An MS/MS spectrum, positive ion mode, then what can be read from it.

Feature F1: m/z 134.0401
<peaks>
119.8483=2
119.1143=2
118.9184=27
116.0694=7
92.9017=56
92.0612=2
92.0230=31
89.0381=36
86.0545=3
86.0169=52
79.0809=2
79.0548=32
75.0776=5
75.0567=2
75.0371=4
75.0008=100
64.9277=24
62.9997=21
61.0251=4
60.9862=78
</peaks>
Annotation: No formula scored well. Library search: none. Retention time: 6.3 min.

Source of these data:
Sample origin: Homo sapiens
Mass spectrometer: 6540 Q-TOF LC/MS
Preparation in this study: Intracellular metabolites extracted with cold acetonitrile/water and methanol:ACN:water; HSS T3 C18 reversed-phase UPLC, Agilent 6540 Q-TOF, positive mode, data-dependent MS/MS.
Treatment: unstimulated control
Time: 16 h
Material: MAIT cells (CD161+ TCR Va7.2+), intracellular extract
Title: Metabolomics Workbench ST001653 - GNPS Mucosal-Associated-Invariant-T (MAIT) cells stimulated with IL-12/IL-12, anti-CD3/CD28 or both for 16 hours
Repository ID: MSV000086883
